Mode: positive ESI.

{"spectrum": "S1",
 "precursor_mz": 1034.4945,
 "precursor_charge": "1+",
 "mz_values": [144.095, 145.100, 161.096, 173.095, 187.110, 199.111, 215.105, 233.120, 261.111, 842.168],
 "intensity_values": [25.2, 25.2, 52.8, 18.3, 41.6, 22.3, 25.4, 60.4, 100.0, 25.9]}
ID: Tentatively Nortrilobolide, CC=C(C)C(=O)OC1CC2C(=C1C)C1OC(=O)C(C)(O)C1(O)C(OC(=O)CCC)CC2(C)OC(C)=O (C26H36O10, [2M+NH4]+). This ion alone may not settle the call. Retention 2.6 min.
Assigned peaks: 145.100: C11H13+ | 161.096: C11H13O+ | 173.095: C12H13O+ | 187.110: C13H15O+ | 199.111: C14H15O+ | 215.105: C14H15O2+ | 233.120: C17H15N+• | 261.111: C15H17O4+

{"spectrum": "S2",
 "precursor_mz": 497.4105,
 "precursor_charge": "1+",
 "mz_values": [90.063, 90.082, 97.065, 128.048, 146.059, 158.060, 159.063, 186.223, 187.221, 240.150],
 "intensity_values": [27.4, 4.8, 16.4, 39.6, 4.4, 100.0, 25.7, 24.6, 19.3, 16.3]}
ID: The ion is C32H53N2O2+. A better scan would help confirm this. Retention 7.1 min.

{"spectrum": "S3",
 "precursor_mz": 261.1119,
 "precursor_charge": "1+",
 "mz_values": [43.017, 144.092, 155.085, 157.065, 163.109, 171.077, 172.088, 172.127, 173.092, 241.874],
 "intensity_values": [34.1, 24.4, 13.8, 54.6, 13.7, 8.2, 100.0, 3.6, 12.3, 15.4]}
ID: C15H17O4+; most likely C15H16O4 as [M+H]+. No structure assigned. Retention 3.6 min.
Possible structures for C15H16O4 [M+H]+ (probability): CC1=CC(=O)C2=C(C)CC3OC(=O)C(C)(O)C3C=C12 (11%) | none of these (89%)
Assigned peaks: 43.017: C2H3O+ | 144.092: C11H12+• | 155.085: C12H11+ | 157.065: C11H9O+ | 172.088: C12H12O+•

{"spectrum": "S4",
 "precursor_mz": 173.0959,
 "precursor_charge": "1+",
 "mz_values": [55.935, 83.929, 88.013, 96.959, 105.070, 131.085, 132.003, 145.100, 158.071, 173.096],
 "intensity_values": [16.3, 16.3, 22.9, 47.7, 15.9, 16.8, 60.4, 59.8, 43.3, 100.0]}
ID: C12H13O+; most likely C12H12O as [M+H]+. No structure assigned. Some main peaks are unassigned, so the spectrum may be mixed. Retention 3.6 min.

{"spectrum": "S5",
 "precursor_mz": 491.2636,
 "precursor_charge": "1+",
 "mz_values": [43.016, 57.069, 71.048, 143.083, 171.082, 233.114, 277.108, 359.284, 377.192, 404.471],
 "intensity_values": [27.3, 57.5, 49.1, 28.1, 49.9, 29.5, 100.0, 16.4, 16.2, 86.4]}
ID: The ion is C27H39O8+. A better scan would help confirm this. Retention 3.2 min.

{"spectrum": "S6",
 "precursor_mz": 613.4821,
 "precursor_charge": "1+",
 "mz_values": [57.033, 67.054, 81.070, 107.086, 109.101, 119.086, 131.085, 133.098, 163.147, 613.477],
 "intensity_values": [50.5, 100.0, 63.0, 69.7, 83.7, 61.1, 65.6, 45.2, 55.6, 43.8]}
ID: C39H65O5+; most likely C39H64O5 as [M+H]+. No structure assigned. Likely class: Glycerolipids. Retention 6.4 min.
Assigned peaks: 57.033: C3H5O+ | 67.054: C5H7+ | 81.070: C6H9+ | 107.086: C8H11+ | 109.101: C8H13+ | 119.086: C9H11+ | 131.085: C10H11+ | 163.147: C12H19+ | 613.477: precursor

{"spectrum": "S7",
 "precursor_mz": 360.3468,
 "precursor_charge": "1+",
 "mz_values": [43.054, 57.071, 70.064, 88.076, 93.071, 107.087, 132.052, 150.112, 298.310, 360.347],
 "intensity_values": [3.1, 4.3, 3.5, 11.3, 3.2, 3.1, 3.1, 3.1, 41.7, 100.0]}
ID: Tentative composition C21H46NO3+. Retention 1.8 min.
Assigned peaks: 43.054: C3H7+ | 70.064: C4H8N+ | 88.076: C4H10NO+ | 93.071: C7H9+ | 150.112: C6H16NO3+ | 298.310: C19H40NO+ loss of C2H6O2 | 360.347: precursor

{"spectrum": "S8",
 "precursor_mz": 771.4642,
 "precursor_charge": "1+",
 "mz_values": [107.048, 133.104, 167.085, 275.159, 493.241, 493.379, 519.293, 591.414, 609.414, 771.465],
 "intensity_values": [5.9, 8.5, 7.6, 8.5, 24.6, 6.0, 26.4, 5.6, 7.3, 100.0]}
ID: Mass differences fit C6H10O5 to 609.414. No confident formula. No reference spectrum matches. Retention 6.5 min.

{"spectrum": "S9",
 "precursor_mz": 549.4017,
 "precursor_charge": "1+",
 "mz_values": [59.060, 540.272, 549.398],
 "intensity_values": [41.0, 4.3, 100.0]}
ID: Tentative composition C33H54N2NaO3+. This ion alone may not settle the call. Retention 7.2 min.
Assigned peaks: 59.060: C2H7N2+ | 549.398: precursor

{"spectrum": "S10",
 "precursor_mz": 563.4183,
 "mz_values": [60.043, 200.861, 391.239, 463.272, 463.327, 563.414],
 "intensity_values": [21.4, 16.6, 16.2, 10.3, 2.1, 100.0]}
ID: Tentative composition C34H56N2NaO3+. This ion alone may not settle the call. Retention 6.4 min.

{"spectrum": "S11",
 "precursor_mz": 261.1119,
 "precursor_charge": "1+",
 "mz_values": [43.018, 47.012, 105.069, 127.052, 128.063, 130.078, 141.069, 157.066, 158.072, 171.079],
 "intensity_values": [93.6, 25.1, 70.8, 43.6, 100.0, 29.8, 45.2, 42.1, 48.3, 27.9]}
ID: The ion is C15H17O4+. Possibly formed in the source. Retention 2.6 min.
Assigned peaks: 43.018: C2H3O+ | 47.012: CH3O2+ | 105.069: C8H9+ | 130.078: C10H10+• | 141.069: C11H9+ | 158.072: C11H10O+• | 171.079: C12H11O+ loss of C3H6O3

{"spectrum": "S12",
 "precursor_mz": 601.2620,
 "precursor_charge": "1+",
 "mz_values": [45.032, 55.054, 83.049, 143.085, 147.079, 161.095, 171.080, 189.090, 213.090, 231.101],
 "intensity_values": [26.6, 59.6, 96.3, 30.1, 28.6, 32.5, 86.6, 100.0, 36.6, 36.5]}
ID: C30H42NaO11+; most likely C30H42O11 as [M+Na]+. No structure assigned. A better scan would help confirm this. Retention 3.4 min.
Assigned peaks: 45.032: C2H5O+ | 55.054: C4H7+ | 83.049: C5H7O+ | 143.085: C11H11+ | 147.079: C10H11O+ | 161.095: C11H13O+ | 171.080: C12H11O+ | 189.090: C12H13O2+ | 213.090: C14H13O2+ | 231.101: C14H15O3+

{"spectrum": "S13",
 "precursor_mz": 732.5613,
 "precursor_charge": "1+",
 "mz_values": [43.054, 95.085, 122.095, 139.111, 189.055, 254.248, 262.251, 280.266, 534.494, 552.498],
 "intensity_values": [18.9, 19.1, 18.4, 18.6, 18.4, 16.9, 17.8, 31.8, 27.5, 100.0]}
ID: Probably HexCer 34:1;O4, C40H77NO10, as [M+H]+. Retention 5.8 min.
Assigned peaks: 43.054: C3H7+ | 95.085: C7H11+ | 122.095: C8H12N+ | 139.111: C9H15O+ | 189.055: C11H9O3+ | 254.248: C16H32NO+ | 262.251: C18H32N+ | 552.498: C34H66NO4+

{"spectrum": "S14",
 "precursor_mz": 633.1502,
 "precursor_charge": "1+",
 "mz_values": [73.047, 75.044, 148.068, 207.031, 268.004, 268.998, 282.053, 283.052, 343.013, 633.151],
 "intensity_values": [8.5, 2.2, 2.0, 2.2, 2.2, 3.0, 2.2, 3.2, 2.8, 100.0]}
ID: Small ions: 75.044 C3H7O2+. No confident formula. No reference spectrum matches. Retention 6.0 min.

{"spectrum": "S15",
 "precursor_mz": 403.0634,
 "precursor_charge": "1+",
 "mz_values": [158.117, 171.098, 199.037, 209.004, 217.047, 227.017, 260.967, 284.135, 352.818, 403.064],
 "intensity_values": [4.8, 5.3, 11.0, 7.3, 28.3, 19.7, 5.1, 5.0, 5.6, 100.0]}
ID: C17H16NaO10+; most likely C17H16O10 as [M+Na]+. No structure assigned. A better scan would help confirm this. Retention 1.6 min.
Assigned peaks: 209.004: C7H6NaO6+ | 217.047: C10H10NaO4+ | 403.064: precursor

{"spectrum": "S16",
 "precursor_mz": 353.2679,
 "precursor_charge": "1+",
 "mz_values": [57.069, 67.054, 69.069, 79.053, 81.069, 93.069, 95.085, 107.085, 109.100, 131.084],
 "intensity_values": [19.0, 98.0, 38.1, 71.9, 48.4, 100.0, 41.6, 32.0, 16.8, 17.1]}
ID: Probably MG 18:3, C21H36O4, as [M+H]+. Retention 2.4 min.
Assigned peaks: 57.069: C4H9+ | 67.054: C5H7+ | 69.069: C5H9+ | 79.053: C6H7+ | 81.069: C6H9+ | 93.069: C7H9+ | 95.085: C7H11+ | 107.085: C8H11+ | 109.100: C8H13+

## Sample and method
Source: Thapsia garganica
Preparation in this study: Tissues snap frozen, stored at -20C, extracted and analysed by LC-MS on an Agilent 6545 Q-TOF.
Data set: Thapsia Chemical Defense
MassIVE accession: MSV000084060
